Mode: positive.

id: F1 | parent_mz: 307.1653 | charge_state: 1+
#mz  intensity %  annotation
58.066  32  C3H8N+
105.034  100  C7H5O+
105.070  2
118.087  17  C5H12NO2+ (C11H11NO2 lost)
119.086  3
133.102  2
145.101  4
147.081  2
157.101  3
159.080  3
159.117  3
162.091  71  C10H12NO+ (C6H11NO3 lost)
173.096  5  C12H13O+ (C4H10N2O3 lost)
173.132  3
187.075  4
187.112  4
190.086  25  C11H12NO2+ (C5H11NO2 lost)
201.091  5  C13H13O2+ (C3H10N2O2 lost)
201.126  3
215.107  3
217.881  4
229.086  2
242.105  4
243.138  3
247.097  2
257.128  5
261.149  3
289.147  3
Annotation: C16H23N2O4+; most likely C16H22N2O4 as [M+H]+. No structure assigned. Observed at 5.2 min.

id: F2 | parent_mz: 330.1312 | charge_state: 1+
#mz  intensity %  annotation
57.071  2
59.985  2
74.097  8  C4H12N+
81.032  12  C3H6NaO+
145.025  4
150.053  100  C6H9NNaO2+ (C10H12O3 lost)
171.173  3
191.077  3
208.094  27  C9H15NNaO3+ (C7H6O2 lost)
312.164  3
330.131  90  precursor
Annotation: Best ion formula, uncertain: C16H21NNaO5+. Observed at 7.7 min.

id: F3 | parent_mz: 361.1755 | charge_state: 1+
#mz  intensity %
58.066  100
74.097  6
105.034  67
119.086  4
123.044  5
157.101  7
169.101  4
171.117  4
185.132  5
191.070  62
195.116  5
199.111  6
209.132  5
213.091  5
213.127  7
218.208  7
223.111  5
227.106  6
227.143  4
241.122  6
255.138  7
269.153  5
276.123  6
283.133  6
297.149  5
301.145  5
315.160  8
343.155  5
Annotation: By mass alone: 157.101 C12H13+, 74.097 C4H12N+. Observed at 6.4 min.

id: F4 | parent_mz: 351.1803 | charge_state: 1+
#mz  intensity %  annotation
58.066  7
74.097  4
83.050  3
95.086  3
107.086  4  C8H11+
121.102  3
135.081  3
157.102  4
173.096  4
175.112  3
181.065  100  C13H9O+ (C6H18O5 lost)
185.097  4
187.112  4  C13H15O+ (C6H12O5 lost)
189.091  4  C12H13O2+ (C7H14O4 lost)
199.112  4
201.128  4
203.107  4  C13H15O2+ (C6H12O4 lost)
213.091  4
213.127  3
217.123  3
227.107  4
231.102  3
238.123  15
241.123  3
245.118  5  C15H17O3+ (C4H10O3 lost)
266.117  10
273.112  4
287.165  4
Annotation: Best ion formula, uncertain: C19H27O6+. Observed at 6.0 min.

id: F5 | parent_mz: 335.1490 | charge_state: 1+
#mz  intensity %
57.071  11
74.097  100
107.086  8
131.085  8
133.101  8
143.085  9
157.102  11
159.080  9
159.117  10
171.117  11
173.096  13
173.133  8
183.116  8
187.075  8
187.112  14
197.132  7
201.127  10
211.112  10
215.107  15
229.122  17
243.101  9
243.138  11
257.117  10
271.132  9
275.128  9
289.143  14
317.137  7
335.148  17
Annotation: Ion formula C18H23O6+; adduct and structure open. Observed at 5.7 min.

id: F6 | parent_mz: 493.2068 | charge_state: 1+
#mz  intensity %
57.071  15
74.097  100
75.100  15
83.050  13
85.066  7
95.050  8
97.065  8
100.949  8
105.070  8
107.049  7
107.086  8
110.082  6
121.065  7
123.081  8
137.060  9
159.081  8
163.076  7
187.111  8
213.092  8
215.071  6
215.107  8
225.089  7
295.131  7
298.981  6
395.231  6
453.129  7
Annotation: By mass alone: 137.060 C8H9O2+, 123.081 C8H11O+, 121.065 C8H9O+, 107.086 C8H11+, 105.070 C8H9+, 97.065 C6H9O+, 95.050 C6H7O+, 74.097 C4H12N+. Observed at 5.9 min.

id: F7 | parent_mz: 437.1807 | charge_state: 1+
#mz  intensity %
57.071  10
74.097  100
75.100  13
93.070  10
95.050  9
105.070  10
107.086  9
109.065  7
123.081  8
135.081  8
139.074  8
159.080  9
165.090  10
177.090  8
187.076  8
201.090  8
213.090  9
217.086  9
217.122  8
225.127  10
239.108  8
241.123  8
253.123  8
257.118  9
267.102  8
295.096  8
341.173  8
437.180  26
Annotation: By mass alone: 135.081 C9H11O+, 123.081 C8H11O+, 109.065 C7H9O+, 107.086 C8H11+, 105.070 C8H9+, 95.050 C6H7O+, 93.070 C7H9+, 74.097 C4H12N+, 57.071 C4H9+. Observed at 6.5 min.

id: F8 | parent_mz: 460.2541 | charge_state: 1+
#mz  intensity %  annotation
57.071  11  C4H9+
74.097  100  C4H12N+
75.100  2
124.940  1
177.202  2
218.017  11
303.342  3
Annotation: Best ion formula, uncertain: C22H38NO9+. This ion alone may not settle the call. Observed at 5.8 min.

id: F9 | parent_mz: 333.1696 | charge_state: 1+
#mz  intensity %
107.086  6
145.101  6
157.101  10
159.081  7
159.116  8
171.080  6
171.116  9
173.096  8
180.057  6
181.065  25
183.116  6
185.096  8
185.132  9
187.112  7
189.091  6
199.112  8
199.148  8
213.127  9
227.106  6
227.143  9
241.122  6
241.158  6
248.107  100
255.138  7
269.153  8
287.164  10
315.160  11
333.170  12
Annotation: C19H25O5+; most likely C19H24O5 as [M+H]+. No structure assigned. Some main peaks are unassigned, so the spectrum may be mixed. Observed at 7.0 min.

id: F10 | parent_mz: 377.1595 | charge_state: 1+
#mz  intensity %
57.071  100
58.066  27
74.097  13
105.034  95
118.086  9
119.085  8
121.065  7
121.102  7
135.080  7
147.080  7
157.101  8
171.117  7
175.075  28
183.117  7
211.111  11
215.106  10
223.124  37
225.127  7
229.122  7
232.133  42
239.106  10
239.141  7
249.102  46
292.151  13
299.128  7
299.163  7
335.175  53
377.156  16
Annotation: Best ion formula, uncertain: C20H25O7+. Observed at 7.0 min.

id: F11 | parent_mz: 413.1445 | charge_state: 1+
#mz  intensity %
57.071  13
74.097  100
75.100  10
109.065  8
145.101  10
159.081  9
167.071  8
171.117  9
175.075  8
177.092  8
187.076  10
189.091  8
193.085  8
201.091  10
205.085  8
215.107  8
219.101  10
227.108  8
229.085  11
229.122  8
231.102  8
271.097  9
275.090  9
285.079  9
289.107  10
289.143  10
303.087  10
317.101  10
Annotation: Ion formula C19H25O10+; adduct and structure open. This scan alone may not settle the call. Some main peaks are unassigned, so the spectrum may be mixed. Observed at 4.6 min.

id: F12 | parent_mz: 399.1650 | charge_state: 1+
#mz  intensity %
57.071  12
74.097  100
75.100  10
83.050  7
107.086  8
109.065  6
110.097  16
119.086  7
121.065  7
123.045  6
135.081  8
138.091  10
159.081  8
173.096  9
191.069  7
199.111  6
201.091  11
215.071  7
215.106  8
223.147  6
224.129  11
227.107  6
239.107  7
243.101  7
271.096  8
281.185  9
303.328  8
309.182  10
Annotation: Best ion formula, uncertain: C19H27O9+. This ion alone may not settle the call. Some main peaks are unassigned, so the spectrum may be mixed. Observed at 5.4 min.

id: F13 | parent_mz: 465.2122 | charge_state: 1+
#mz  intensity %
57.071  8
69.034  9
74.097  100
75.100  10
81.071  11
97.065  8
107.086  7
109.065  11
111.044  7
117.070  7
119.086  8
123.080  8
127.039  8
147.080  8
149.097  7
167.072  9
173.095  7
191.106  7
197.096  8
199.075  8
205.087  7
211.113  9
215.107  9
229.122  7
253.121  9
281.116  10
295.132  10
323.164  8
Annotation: Best ion formula, uncertain: C24H33O9+. This ion alone may not settle the call. Some main peaks are unassigned, so the spectrum may be mixed. Observed at 6.4 min.

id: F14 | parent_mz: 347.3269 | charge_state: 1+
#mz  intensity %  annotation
57.070  10  C4H9+
74.097  100  C4H12N+
119.086  10  C9H11+
121.102  6  C9H13+
133.101  7  C10H13+
145.101  7  C11H13+
157.101  9
159.081  6
159.117  9  C12H15+ (C7H28N2O3 lost)
171.117  11
185.095  6
197.134  6
199.111  9
209.095  6
213.091  7
213.126  9
227.106  8
227.144  8
241.123  11
255.102  6
255.172  7
269.118  7
269.150  8
283.168  12
287.127  7
287.162  8
301.177  7
329.176  8
Annotation: Best ion formula, uncertain: C19H43N2O3+. This ion alone may not settle the call. Observed at 7.6 min.

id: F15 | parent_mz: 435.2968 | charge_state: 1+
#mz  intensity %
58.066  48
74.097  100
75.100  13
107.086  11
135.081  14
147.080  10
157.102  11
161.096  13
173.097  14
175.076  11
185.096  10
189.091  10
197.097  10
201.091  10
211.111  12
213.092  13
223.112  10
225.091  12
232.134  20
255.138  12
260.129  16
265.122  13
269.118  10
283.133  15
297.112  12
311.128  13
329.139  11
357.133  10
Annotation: By mass alone: 157.102 C12H13+, 147.080 C10H11O+, 135.081 C9H11O+, 107.086 C8H11+, 74.097 C4H12N+. Observed at 5.3 min.

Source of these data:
Source given for the study: environmental samples
Acquired on: Q Exactive
Sample metadata: material: seawater dissolved organic matter (PPL extract); method: LC-MS/MS positive mode, Q Exactive; setting: CTD cast seawater
Study: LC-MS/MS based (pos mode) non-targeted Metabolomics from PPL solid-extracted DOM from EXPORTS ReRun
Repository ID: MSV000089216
